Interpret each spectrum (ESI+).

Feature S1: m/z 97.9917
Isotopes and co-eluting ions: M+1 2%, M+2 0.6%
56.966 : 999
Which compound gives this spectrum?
Reads as inorganic or metal-containing ion. A better scan would help confirm this. Elutes at 15.1 min. Energy setting: 35.

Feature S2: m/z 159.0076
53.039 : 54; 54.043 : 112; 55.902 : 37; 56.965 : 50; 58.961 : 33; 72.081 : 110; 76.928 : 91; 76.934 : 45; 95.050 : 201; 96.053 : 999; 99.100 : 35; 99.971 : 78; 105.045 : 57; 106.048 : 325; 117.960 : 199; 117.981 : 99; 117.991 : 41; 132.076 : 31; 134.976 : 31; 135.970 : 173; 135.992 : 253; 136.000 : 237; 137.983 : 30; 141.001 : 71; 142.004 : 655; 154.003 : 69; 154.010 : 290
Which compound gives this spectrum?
Unassigned. The spectrum may be mixed. Elutes at 15.1 min. Energy setting: 35.

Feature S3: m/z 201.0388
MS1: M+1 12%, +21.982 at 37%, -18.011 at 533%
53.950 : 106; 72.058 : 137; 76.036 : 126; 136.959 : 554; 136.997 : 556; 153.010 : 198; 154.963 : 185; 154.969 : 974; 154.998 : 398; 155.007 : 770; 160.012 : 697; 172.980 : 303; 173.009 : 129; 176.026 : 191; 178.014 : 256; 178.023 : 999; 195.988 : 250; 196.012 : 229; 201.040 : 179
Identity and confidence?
Precursor loses C2H4 to 173.009, C2H6O to 154.998. Small ions: 173.009 C6H5O6+. Elutes at 16.1 min. Energy setting: 35.

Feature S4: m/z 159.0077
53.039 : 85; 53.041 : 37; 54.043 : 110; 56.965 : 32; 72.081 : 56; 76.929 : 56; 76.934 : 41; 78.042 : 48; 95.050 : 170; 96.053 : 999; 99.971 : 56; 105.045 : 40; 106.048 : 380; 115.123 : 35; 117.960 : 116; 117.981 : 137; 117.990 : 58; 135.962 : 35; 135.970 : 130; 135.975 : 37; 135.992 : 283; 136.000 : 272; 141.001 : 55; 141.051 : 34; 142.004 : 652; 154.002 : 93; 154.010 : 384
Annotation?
Not annotated. The spectrum may be mixed. Elutes at 17.4 min. Energy setting: 35.

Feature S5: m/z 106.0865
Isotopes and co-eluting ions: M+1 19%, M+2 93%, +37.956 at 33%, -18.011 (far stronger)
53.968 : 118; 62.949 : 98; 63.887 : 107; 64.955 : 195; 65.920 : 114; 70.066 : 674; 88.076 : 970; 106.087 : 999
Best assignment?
Precursor loses H2O to 88.076, 2 H2O to 70.066. Small ions: 88.076 C4H10NO+. Elutes at 17.9 min. Energy setting: 35.

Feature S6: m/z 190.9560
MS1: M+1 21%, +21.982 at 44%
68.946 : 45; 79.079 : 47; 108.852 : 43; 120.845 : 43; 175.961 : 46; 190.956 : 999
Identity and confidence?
Reads as inorganic or metal-containing ion. Elutes at 18.3 min. Energy setting: 35.

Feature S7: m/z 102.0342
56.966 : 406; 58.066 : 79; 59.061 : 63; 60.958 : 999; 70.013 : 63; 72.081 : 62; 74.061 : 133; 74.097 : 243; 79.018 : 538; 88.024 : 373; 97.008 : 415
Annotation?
No annotation. Elutes at 18.4 min. Energy setting: 35.

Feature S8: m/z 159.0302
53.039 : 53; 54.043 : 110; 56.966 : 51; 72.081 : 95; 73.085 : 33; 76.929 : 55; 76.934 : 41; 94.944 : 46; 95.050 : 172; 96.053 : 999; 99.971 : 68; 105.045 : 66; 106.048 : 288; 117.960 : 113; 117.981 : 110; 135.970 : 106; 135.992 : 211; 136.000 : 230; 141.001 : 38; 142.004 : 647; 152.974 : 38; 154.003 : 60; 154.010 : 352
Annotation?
Ion formula C6H8NO2S+; adduct and structure open. The selected precursor is its M+1 isotope peak. The spectrum may be mixed. Elutes at 18.5 min. Energy setting: 35.

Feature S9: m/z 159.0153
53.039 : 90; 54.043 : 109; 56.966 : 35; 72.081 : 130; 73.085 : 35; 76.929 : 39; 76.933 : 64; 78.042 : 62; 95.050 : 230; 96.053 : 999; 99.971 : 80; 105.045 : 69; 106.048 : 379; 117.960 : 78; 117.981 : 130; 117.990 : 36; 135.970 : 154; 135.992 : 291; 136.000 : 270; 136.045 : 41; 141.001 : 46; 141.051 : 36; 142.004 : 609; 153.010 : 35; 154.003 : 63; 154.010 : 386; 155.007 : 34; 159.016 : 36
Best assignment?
Not annotated. The spectrum may be mixed. Elutes at 18.7 min. Energy setting: 35.

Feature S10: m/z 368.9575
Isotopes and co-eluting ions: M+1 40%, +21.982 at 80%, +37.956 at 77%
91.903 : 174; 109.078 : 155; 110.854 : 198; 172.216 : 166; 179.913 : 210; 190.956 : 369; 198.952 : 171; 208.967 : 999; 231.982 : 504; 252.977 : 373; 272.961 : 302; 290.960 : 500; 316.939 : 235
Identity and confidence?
Reads as inorganic or metal-containing ion. Elutes at 19.1 min. Energy setting: 35.

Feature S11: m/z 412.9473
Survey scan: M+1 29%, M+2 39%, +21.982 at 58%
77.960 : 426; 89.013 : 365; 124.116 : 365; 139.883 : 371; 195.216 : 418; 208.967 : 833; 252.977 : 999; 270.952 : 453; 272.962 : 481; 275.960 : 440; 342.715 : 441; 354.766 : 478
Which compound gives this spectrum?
Reads as inorganic or metal-containing ion. Elutes at 19.6 min. Energy setting: 35.

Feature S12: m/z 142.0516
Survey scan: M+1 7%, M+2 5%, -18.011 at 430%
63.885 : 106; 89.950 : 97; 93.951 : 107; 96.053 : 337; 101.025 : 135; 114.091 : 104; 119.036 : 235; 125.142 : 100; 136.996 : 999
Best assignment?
Unknown. Elutes at 20.3 min. Energy setting: 35.

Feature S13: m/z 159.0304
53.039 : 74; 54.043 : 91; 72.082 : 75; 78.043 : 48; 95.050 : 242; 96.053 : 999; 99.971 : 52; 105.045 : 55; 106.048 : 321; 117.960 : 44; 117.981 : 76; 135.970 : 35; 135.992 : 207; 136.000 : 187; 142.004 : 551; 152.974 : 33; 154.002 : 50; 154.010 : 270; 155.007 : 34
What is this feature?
Ion formula C6H8NO2S+; adduct and structure open. The selected precursor is its M+1 isotope peak. The spectrum may be mixed. Elutes at 20.9 min. Energy setting: 35.

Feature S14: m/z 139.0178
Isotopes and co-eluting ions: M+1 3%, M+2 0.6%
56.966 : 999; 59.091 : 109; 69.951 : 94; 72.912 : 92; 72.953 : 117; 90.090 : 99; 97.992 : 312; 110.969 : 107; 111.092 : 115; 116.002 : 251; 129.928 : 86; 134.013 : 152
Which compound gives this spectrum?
Reads as calcium adduct ion (CaC4H7N2O+). Elutes at 21.0 min. Energy setting: 35.

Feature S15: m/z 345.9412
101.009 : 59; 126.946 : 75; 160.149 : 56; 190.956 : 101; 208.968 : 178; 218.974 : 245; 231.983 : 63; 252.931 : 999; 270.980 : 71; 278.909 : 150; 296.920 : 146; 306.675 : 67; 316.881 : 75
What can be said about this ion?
Reads as inorganic or metal-containing ion. Elutes at 21.1 min. Energy setting: 35.

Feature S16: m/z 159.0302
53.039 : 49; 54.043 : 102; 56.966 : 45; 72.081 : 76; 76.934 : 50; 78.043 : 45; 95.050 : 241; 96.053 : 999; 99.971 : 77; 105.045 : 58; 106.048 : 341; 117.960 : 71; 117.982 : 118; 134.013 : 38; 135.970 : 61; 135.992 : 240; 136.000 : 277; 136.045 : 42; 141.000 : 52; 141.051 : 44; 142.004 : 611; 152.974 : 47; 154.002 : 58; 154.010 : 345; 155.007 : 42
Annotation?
Ion formula C6H8NO2S+; adduct and structure open. The selected precursor is its M+1 isotope peak. The spectrum may be mixed. Elutes at 21.6 min. Energy setting: 35.

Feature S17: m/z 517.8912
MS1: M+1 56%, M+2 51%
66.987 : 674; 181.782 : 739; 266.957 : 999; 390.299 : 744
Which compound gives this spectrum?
Reads as inorganic or metal-containing ion. Elutes at 22.0 min. Energy setting: 35.

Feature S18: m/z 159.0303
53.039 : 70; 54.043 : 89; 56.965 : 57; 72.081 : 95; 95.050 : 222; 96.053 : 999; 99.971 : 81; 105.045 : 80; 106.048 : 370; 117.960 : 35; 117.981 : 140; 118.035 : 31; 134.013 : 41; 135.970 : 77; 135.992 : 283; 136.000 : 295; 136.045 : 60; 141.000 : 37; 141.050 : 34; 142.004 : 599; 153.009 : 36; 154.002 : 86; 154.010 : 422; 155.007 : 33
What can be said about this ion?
Ion formula C6H8NO2S+; adduct and structure open. The selected precursor is its M+1 isotope peak. The spectrum may be mixed. Elutes at 22.1 min. Energy setting: 35.

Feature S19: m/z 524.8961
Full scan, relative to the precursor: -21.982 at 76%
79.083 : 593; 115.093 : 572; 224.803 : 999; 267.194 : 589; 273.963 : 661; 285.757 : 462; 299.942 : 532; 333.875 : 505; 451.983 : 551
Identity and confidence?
Reads as inorganic or metal-containing ion. Elutes at 22.2 min. Energy setting: 35.

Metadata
Mass spectrometer: Q Exactive
Study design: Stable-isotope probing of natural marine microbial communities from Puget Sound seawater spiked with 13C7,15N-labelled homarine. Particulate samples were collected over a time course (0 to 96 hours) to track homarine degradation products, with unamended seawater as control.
Latitude and longitude as deposited: 48.15 N, 123.01 W
Method: HILIC positive mode DDA
Setting: Puget Sound seawater, 8 m depth, summer
Time: 0 hours
Treatment: unamended control (no labelled homarine)
Material: marine particulate matter on filter
Dataset: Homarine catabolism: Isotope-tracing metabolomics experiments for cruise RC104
